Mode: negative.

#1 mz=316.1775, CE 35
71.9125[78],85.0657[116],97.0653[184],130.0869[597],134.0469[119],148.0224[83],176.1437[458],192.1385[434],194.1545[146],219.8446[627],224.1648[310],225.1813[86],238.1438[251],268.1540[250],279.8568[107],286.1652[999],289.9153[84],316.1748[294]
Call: Ion formula probably C15H26NO6-. Elutes at 4.6 min.
Assigned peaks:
85.0657 = C5H9O-
97.0653 = C6H9O-
130.0869 = C6H12NO2-
176.1437 = C12H18N-
192.1385 = C12H18NO-
194.1545 = C12H20NO-
224.1648 = C13H22NO2- loss of C2H4O4
238.1438 = C13H20NO3- loss of C2H6O3
268.1540 = C14H22NO4- loss of CH4O2
286.1652 = C14H24NO5- loss of CH2O
316.1748 = C15H26NO6- (precursor)

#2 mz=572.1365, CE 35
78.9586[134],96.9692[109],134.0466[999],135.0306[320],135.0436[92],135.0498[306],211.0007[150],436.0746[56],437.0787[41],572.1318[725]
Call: Tentatively Nc1ccn(C2OC(COP(=O)(O)OC3C(CO)OC(n4cnc5c(N)ncnc54)C3O)C(O)C2O)c(=O)n1 or a related isomer (C19H25N8O11P, [M-H]-). Likely class: Pyrimidine nucleotides. What was isolated is the M+1 isotope of that ion. Elutes at 4.6 min.

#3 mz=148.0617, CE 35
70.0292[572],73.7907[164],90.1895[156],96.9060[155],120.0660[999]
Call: Composition C5H10NO4-; not identified further. Elutes at 4.6 min.
Assigned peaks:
70.0292 = C3H4NO- loss of C2H6O3
120.0660 = C4H10NO3- loss of CO

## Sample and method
Organism or sample type: Homo sapiens
MS platform: Thermo Fusion Tribrid Orbitrap
Preparation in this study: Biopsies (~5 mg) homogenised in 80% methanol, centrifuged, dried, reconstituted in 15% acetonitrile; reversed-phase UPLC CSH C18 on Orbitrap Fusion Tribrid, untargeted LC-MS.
Run details: material: colon biopsy; treatment: none (non-IBD control); clinical group: non-IBD control; sample source: Biopsy; chromatography: Reversed phase; ACQUITY UPLC CSH C18 (100 x 1 mm, 1.7 um)
Study: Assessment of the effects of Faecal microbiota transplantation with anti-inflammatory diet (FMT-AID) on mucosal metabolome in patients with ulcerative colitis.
